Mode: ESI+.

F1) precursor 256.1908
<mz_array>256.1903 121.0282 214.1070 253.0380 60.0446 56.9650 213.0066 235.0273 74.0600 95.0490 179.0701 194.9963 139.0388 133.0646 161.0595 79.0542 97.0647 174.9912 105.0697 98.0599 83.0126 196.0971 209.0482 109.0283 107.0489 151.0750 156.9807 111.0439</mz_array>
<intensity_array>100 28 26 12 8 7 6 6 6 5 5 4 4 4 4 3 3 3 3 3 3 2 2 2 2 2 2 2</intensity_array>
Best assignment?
Tentative composition C14H26NO3+. A better scan would help confirm this. Elutes at 2.1 min.

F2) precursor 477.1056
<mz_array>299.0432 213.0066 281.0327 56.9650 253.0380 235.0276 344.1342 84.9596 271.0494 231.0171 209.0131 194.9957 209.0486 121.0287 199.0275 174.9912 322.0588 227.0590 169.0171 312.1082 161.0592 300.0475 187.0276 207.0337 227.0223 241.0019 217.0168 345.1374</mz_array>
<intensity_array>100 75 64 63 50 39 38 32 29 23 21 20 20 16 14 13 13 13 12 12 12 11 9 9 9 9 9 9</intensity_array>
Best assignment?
Likely metal adduct ion. Confidence 0.78. Elutes at 2.1 min.

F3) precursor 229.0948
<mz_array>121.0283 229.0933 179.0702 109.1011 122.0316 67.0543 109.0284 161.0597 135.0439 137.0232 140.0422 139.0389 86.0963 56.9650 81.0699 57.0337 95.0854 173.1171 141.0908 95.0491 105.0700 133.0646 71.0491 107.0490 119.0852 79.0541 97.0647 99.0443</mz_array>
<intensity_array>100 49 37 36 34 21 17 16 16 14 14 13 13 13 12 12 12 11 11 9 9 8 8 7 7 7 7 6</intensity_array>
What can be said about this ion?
Tentative composition C11H14N2NaO2+. Confidence 0.56. Elutes at 2.1 min.
Peak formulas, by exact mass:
- 57.0337 = C3H5O+
- 67.0543 = C5H7+
- 71.0491 = C4H7O+
- 79.0541 = C6H7+
- 81.0699 = C6H9+
- 86.0963 = C5H12N+
- 95.0491 = C6H7O+
- 95.0854 = C7H11+
- 97.0647 = C6H9O+
- 99.0443 = C5H7O2+
- 105.0700 = C8H9+
- 107.0490 = C7H7O+
- 109.0284 = C6H5O2+
- 109.1011 = C8H13+
- 119.0852 = C9H11+
- 121.0283 = C7H5O2+
- 133.0646 = C9H9O+ loss of C2H5N2NaO
- 135.0439 = C8H7O2+ loss of C3H7N2Na
- 139.0389 = C8H6NNa+•
- 141.0908 = C8H13O2+ loss of C3HN2Na
- 161.0597 = C10H9O2+ loss of CH5N2Na
- 229.0933 = C11H14N2NaO2+ (precursor)

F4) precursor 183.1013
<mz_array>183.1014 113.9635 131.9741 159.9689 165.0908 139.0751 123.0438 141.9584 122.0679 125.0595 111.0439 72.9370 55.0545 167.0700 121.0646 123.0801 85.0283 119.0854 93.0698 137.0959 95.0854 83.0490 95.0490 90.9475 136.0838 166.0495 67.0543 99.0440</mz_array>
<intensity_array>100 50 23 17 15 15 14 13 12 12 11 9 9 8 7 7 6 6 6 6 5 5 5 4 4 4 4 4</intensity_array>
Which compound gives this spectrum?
Tentative composition C10H15O3+. Confidence 0.85. Elutes at 2.1 min.
Peak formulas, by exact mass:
- 55.0545 = C4H7+
- 67.0543 = C5H7+
- 83.0490 = C5H7O+
- 85.0283 = C4H5O2+ loss of C6H10O
- 93.0698 = C7H9+ loss of C3H6O3
- 95.0490 = C6H7O+ loss of C4H8O2
- 95.0854 = C7H11+ loss of C3H4O3
- 99.0440 = C5H7O2+ loss of C5H8O
- 111.0439 = C6H7O2+ loss of C4H8O
- 119.0854 = C9H11+ loss of CH2O2 + H2O
- 121.0646 = C8H9O+ loss of C2H6O2
- 123.0438 = C7H7O2+ loss of C3H8O
- 123.0801 = C8H11O+ loss of C2H4O2
- 125.0595 = C7H9O2+ loss of C3H6O
- 137.0959 = C9H13O+ loss of CH2O2
- 139.0751 = C8H11O2+ loss of C2H4O
- 165.0908 = C10H13O2+ loss of H2O
- 167.0700 = C9H11O3+ loss of CH4
- 183.1014 = C10H15O3+ (precursor)

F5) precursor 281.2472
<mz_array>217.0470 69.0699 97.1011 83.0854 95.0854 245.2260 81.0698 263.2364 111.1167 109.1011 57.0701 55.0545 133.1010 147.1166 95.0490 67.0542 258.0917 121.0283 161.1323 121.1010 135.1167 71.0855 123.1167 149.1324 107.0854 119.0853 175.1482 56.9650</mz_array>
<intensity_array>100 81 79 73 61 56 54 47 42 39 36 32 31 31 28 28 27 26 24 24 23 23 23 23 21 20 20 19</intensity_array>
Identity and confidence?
Ion formula C18H33O2+; adduct and structure open. Confidence 1.00. Elutes at 2.1 min.
Peak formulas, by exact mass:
- 55.0545 = C4H7+
- 57.0701 = C4H9+
- 67.0542 = C5H7+
- 69.0699 = C5H9+
- 71.0855 = C5H11+
- 81.0698 = C6H9+
- 83.0854 = C6H11+
- 95.0490 = C6H7O+
- 95.0854 = C7H11+
- 97.1011 = C7H13+
- 107.0854 = C8H11+
- 109.1011 = C8H13+
- 111.1167 = C8H15+
- 119.0853 = C9H11+
- 123.1167 = C9H15+
- 133.1010 = C10H13+
- 135.1167 = C10H15+
- 147.1166 = C11H15+
- 149.1324 = C11H17+
- 245.2260 = C18H29+ loss of 2 H2O
- 263.2364 = C18H31O+ loss of H2O

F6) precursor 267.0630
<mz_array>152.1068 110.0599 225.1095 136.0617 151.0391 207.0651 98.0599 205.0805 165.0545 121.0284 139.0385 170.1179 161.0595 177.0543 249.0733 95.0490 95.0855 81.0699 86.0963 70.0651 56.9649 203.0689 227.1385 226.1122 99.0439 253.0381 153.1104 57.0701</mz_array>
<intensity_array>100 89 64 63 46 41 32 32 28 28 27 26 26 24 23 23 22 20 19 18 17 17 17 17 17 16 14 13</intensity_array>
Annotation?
Fragments with one fitting formula: 139.0385 C7H7O3+, 110.0599 C6H8NO+, 99.0439 C5H7O2+, 98.0599 C5H8NO+, 95.0855 C7H11+, 95.0490 C6H7O+, 86.0963 C5H12N+, 81.0699 C6H9+, 70.0651 C4H8N+, 57.0701 C4H9+. Elutes at 2.1 min.

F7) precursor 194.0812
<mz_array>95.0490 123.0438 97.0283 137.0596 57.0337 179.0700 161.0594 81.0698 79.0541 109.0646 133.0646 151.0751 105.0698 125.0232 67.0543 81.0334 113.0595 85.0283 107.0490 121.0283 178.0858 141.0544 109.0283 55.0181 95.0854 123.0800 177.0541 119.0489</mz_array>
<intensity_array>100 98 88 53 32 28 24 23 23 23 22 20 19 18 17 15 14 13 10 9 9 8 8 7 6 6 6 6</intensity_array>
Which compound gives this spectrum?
Ion formula C10H12NO3+; adduct and structure open. A better scan would help confirm this. Confidence 0.92. Elutes at 2.2 min.
Peak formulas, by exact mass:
- 55.0181 = C3H3O+
- 57.0337 = C3H5O+
- 67.0543 = C5H7+
- 79.0541 = C6H7+
- 81.0334 = C5H5O+
- 81.0698 = C6H9+
- 85.0283 = C4H5O2+
- 95.0490 = C6H7O+ loss of C4H5NO2
- 95.0854 = C7H11+ loss of C3HNO3
- 97.0283 = C5H5O2+ loss of C5H7NO
- 105.0698 = C8H9+ loss of C2H3NO3
- 107.0490 = C7H7O+ loss of C3H5NO2
- 109.0283 = C6H5O2+ loss of C4H7NO
- 109.0646 = C7H9O+ loss of C3H3NO2
- 113.0595 = C6H9O2+ loss of C4H3NO
- 119.0489 = C8H7O+ loss of C2H5NO2
- 121.0283 = C7H5O2+ loss of C3H7NO
- 123.0438 = C7H7O2+ loss of C3H5NO
- 123.0800 = C8H11O+ loss of C2HNO2
- 125.0232 = C6H5O3+ loss of C4H7N
- 133.0646 = C9H9O+ loss of CH3NO2
- 137.0596 = C8H9O2+ loss of C2H3NO
- 141.0544 = C7H9O3+ loss of C3H3N
- 151.0751 = C9H11O2+ loss of HNCO
- 177.0541 = C10H9O3+ loss of NH3

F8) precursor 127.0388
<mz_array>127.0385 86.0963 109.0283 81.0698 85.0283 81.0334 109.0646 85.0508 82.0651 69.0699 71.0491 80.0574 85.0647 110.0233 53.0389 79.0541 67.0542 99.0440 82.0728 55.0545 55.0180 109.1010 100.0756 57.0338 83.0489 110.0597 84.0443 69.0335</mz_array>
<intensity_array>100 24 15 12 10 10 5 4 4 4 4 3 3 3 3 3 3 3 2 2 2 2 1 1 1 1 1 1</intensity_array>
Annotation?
Neutral losses: H2O to 109.0283, C2H2O to 85.0283, CH2O2 to 81.0334, C2H2O3 to 53.0389. Fragments with one fitting formula: 109.0283 C6H5O2+, 99.0440 C5H7O2+, 85.0283 C4H5O2+, 83.0489 C5H7O+, 81.0334 C5H5O+, 79.0541 C6H7+, 71.0491 C4H7O+, 69.0335 C4H5O+, 67.0542 C5H7+, 57.0338 C3H5O+, 55.0545 C4H7+, 55.0180 C3H3O+, 53.0389 C4H5+. Elutes at 2.2 min.

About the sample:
Source: Alternaria
MS platform: Q Exactive
Method: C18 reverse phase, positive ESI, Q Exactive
Material: fungal culture extract
Extract: ethyl acetate
Time: 3 weeks
Title: Chemical and Genetic Fungal Diversity
